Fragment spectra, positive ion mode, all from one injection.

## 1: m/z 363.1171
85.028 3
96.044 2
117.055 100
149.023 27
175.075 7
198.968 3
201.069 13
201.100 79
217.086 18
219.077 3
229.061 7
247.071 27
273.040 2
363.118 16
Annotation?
Formula candidates: C17H19N2O7+ 0.14. Small ions: 117.055 C5H9O3+. RT 3.2 min.

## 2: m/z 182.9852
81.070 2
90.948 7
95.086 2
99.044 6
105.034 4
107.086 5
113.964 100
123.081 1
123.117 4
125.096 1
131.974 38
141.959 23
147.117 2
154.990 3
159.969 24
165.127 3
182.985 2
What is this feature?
Likely inorganic or metal-containing ion. RT 3.3 min.

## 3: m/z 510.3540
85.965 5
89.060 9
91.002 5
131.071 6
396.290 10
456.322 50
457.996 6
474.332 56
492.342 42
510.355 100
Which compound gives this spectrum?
Tentative composition C27H48N3O6+. RT 3.5 min.
Chance of each structure for C27H47N3O6 [M+H]+: CCCCCC(O)C=CC1C(O)CC(=NNC(=O)CCC(NC)C(C)=O)C1CCCCCCC(=O)O: 0.14; CCCCCC(O)C=CC1C(CCCCCCC(=O)O)=C(NNC(=O)CCC(NC)C(C)=O)CC1O: 0.07; none of these: 0.79
Assigned peaks: 131.071 = C6H11O3+; 396.290 = C26H38NO2+; 456.322 = C27H42N3O3+; 474.332 = C27H44N3O4+; 492.342 = C27H46N3O5+; 510.355 = precursor

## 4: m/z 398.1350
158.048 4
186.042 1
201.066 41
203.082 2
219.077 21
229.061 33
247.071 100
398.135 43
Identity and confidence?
C20H20N3O6+; most likely C20H19N3O6 as [M+H]+. No structure assigned. RT 3.5 min.
Assigned peaks: 201.066 = C11H9N2O2+; 219.077 = C11H11N2O3+; 229.061 = C12H9N2O3+; 247.071 = C12H11N2O4+; 398.135 = precursor

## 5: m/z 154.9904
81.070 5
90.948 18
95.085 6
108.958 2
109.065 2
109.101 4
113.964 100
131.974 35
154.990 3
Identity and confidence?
Reads as iron adduct ion (FeC4H7N2O+). RT 3.6 min.

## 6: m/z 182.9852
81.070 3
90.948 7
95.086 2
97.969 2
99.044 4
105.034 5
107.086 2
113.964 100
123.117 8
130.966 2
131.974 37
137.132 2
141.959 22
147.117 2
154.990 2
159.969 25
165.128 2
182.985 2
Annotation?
Likely inorganic or metal-containing ion. RT 3.6 min.

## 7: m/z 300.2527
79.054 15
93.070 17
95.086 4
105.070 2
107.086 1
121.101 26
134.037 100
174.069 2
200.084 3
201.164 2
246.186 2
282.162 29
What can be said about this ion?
Small ions: 93.070 C7H9+, 79.054 C6H7+. RT 3.7 min.

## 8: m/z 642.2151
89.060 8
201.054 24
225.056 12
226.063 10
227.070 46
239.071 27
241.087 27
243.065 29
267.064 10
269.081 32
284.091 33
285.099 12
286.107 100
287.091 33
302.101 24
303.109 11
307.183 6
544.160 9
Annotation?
Formula candidates: C25H41NO16P+ 0.23. Small ions: 89.060 C4H9O2+. RT 3.7 min.

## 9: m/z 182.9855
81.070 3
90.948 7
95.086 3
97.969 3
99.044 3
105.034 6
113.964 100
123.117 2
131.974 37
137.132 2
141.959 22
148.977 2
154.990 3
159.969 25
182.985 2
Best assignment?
Likely inorganic or metal-containing ion. RT 3.8 min.

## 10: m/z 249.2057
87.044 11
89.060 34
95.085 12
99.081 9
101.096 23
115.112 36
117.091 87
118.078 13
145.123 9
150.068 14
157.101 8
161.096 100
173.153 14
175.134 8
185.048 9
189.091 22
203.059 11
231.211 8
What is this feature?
C13H29O4+; most likely C13H28O4 as [M+H]+. No structure assigned. Class: Organooxygen compounds. A better scan would help confirm this. RT 3.9 min.
Chance of each structure for C13H28O4 [M+H]+: Tri(propylene glycol) butyl ether, CCCCOCC(C)OCC(C)OCC(C)O: 0.26; 2-[2-(2-butoxypropoxy)propoxy]propan-1-ol, CCCCOC(C)COC(C)COC(C)CO: 0.06; 1-[1-(2-butoxypropoxy)propan-2-yloxy]propan-2-ol, CCCCOC(C)COCC(C)OCC(C)O: 0.03; none of these: 0.65
Assigned peaks: 87.044 = C4H7O2+; 89.060 = C4H9O2+; 95.085 = C7H11+; 99.081 = C6H11O+; 101.096 = C6H13O+; 115.112 = C7H15O+; 117.091 = C6H13O2+; 145.123 = C8H17O2+; 173.153 = C10H21O2+; 175.134 = C9H19O3+

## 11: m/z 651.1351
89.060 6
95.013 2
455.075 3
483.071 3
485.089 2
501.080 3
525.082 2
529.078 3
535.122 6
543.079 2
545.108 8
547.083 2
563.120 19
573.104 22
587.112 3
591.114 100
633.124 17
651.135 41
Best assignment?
C32H27O15+; most likely C32H26O15 as [M+H]+. No structure assigned. RT 3.9 min.
Assigned peaks: 89.060 = C4H9O2+; 535.122 = C28H23O11+; 545.108 = C29H21O11+; 563.120 = C29H23O12+; 573.104 = C30H21O12+; 591.114 = C30H23O13+; 633.124 = C32H25O14+; 651.135 = precursor

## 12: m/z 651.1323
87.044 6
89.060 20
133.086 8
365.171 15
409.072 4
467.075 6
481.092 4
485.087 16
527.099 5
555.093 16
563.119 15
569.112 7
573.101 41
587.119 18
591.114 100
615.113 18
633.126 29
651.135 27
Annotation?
C32H27O15+; most likely C32H26O15 as [M+H]+. No structure assigned. RT 4.1 min.
Assigned peaks: 87.044 = C4H7O2+; 89.060 = C4H9O2+; 133.086 = C6H13O3+; 409.072 = C25H13O6+; 467.075 = C27H15O8+; 481.092 = C28H17O8+; 485.087 = C27H17O9+; 527.099 = C29H19O10+; 555.093 = C30H19O11+; 563.119 = C29H23O12+; 569.112 = C31H21O11+; 573.101 = C30H21O12+; 587.119 = C31H23O12+; 591.114 = C30H23O13+; 615.113 = C32H23O13+; 633.126 = C32H25O14+; 651.135 = precursor

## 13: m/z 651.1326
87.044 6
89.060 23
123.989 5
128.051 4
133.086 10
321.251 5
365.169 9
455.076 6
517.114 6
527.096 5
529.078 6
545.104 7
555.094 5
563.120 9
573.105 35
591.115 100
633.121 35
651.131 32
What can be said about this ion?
C32H27O15+; most likely C32H26O15 as [M+H]+. No structure assigned. RT 4.1 min.
Assigned peaks: 87.044 = C4H7O2+; 89.060 = C4H9O2+; 133.086 = C6H13O3+; 455.076 = C26H15O8+; 517.114 = C28H21O10+; 527.096 = C29H19O10+; 529.078 = C28H17O11+; 555.094 = C30H19O11+; 563.120 = C29H23O12+; 573.105 = C30H21O12+; 591.115 = C30H23O13+; 633.121 = C32H25O14+; 651.131 = precursor

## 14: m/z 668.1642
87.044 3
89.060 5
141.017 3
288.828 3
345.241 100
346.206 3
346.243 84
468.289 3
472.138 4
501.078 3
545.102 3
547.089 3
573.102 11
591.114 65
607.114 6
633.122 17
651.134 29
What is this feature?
Composition C32H30NO15+; not identified further. A better scan would help confirm this. Much of the strong signal is not assigned to this ion. RT 4.1 min.

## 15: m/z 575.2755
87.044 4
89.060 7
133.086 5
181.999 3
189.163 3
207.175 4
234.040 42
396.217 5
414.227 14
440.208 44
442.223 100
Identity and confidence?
Formula candidates: C33H39N2O7+ 0.08. Small ions: 89.060 C4H9O2+. RT 4.1 min.

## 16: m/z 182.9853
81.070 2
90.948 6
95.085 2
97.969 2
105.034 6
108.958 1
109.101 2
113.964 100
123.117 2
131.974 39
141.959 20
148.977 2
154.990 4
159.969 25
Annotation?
Likely inorganic or metal-containing ion. RT 4.3 min.

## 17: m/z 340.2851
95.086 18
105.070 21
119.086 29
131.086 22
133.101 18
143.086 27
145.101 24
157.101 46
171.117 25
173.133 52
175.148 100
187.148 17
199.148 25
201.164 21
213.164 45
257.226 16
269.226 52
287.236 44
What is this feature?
C20H38NO3+; most likely C20H34O3 as [M+NH4]+. No structure assigned. RT 4.4 min.
Assigned peaks: 95.086 = C7H11+; 105.070 = C8H9+; 119.086 = C9H11+; 131.086 = C10H11+; 133.101 = C10H13+; 143.086 = C11H11+; 145.101 = C11H13+; 157.101 = C12H13+; 171.117 = C13H15+; 173.133 = C13H17+; 175.148 = C13H19+; 187.148 = C14H19+; 257.226 = C19H29+; 269.226 = C20H29+; 287.236 = C20H31O+

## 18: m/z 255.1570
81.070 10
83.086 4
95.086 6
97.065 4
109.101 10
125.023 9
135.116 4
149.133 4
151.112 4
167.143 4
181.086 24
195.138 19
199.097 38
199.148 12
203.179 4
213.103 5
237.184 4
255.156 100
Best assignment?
Small ions: 135.116 C10H15+, 109.101 C8H13+, 83.086 C6H11+. RT 4.4 min.

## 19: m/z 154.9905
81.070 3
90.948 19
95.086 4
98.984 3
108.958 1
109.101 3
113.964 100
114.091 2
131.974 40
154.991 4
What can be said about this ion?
Likely inorganic or metal-containing ion. RT 4.5 min.

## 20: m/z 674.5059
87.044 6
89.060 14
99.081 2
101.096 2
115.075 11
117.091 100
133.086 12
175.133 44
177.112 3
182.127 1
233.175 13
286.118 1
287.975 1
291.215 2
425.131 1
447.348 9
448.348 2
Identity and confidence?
[M+NH4]+ of C33H68O12; best candidate, uncertain: PPG (11), CC(O)COC(C)COC(C)COC(C)COC(C)COC(C)COC(C)COC(C)COC(C)COC(C)COC(C)CO. Class: Organooxygen compounds. RT 4.7 min.
Chance of each structure for C33H68O12 [M+NH4]+: PPG (11), CC(O)COC(C)COC(C)COC(C)COC(C)COC(C)COC(C)COC(C)COC(C)COC(C)COC(C)CO: 0.70; none of these: 0.30
Assigned peaks: 87.044 = C4H7O2+; 89.060 = C4H9O2+; 115.075 = C6H11O2+; 117.091 = C6H13O2+; 133.086 = C6H13O3+; 175.133 = C9H19O3+; 233.175 = C12H25O4+

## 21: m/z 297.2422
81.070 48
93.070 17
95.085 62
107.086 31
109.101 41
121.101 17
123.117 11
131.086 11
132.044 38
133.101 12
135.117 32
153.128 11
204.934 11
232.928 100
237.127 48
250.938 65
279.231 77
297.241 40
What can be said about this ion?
Composition C18H33O3+; not identified further. RT 4.8 min.
Assigned peaks: 81.070 = C6H9+; 93.070 = C7H9+; 95.085 = C7H11+; 107.086 = C8H11+; 109.101 = C8H13+; 121.101 = C9H13+; 123.117 = C9H15+; 131.086 = C10H11+; 133.101 = C10H13+; 135.117 = C10H15+; 153.128 = C10H17O+; 279.231 = C18H31O2+; 297.241 = precursor

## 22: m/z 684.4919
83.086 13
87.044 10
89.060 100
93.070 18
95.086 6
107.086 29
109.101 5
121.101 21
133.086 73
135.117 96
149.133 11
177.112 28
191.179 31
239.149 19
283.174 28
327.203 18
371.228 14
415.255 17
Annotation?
Tentative composition C34H70NO12+. RT 4.9 min.
Chance of each structure for C34H66O12 [M+NH4]+: CC(C)CC(C)(C#CC(C)(CC(C)C)OCCOCCOCCOCCOCCO)OCCOCCOCCOCCOCCO: 0.38; none of these: 0.62
Assigned peaks: 83.086 = C6H11+; 87.044 = C4H7O2+; 89.060 = C4H9O2+; 93.070 = C7H9+; 95.086 = C7H11+; 107.086 = C8H11+; 109.101 = C8H13+; 121.101 = C9H13+; 133.086 = C6H13O3+; 135.117 = C10H15+; 149.133 = C11H17+; 177.112 = C8H17O4+; 191.179 = C14H23+; 239.149 = C10H23O6+; 283.174 = C12H27O7+; 327.203 = C14H31O8+; 371.228 = C16H35O9+; 415.255 = C18H39O10+

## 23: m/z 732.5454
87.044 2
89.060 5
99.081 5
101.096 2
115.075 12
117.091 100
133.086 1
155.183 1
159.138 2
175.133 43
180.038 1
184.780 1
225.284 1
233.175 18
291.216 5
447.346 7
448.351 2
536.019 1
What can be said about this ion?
[M+NH4]+ of C36H74O13, probably PPG (12), CC(O)COC(C)COC(C)COC(C)COC(C)COC(C)COC(C)COC(C)COC(C)COC(C)COC(C)COC(C)CO. Class: Organooxygen compounds. RT 4.9 min.
Chance of each structure for C36H74O13 [M+NH4]+: PPG (12), CC(O)COC(C)COC(C)COC(C)COC(C)COC(C)COC(C)COC(C)COC(C)COC(C)COC(C)COC(C)CO: 0.89; none of these: 0.11
Assigned peaks: 89.060 = C4H9O2+ (piece *COC(C)CO); 99.081 = C6H11O+; 115.075 = C6H11O2+; 117.091 = C6H13O2+; 175.133 = C9H19O3+; 233.175 = C12H25O4+; 291.216 = C15H31O5+

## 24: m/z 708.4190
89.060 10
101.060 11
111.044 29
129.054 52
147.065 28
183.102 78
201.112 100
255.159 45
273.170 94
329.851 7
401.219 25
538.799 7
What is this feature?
C34H62NO14+; most likely C34H58O14 as [M+NH4]+. No structure assigned. RT 5.0 min.
Assigned peaks: 89.060 = C4H9O2+; 101.060 = C5H9O2+; 111.044 = C6H7O2+; 129.054 = C6H9O3+; 147.065 = C6H11O4+; 183.102 = C10H15O3+; 201.112 = C10H17O4+; 255.159 = C14H23O4+; 273.170 = C14H25O5+; 401.219 = C20H33O8+

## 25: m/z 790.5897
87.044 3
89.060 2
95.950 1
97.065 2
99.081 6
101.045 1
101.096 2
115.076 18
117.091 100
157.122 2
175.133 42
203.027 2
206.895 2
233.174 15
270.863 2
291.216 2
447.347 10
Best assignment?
[M+NH4]+ of C39H80O14, probably CC(O)COC(C)COC(C)COC(C)COC(C)COC(C)COC(C)COC(C)COC(C)COC(C)COC(C)COC(C)COC(C)CO. RT 5.1 min.
Chance of each structure for C39H80O14 [M+NH4]+: CC(O)COC(C)COC(C)COC(C)COC(C)COC(C)COC(C)COC(C)COC(C)COC(C)COC(C)COC(C)COC(C)CO: 0.76; none of these: 0.24
Assigned peaks: 99.081 = C6H11O+; 115.076 = C6H11O2+; 117.091 = C6H13O2+; 175.133 = C9H19O3+; 233.174 = C12H25O4+

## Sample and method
Organism: Amycolatopsis
MS platform: Q-Exactive
Preparation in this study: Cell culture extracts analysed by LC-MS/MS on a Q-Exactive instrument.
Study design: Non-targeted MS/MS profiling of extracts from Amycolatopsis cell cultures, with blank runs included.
Method: Q-Exactive LC-MS/MS
Material: cell culture extract
Title: Amycolatopsis Extracts
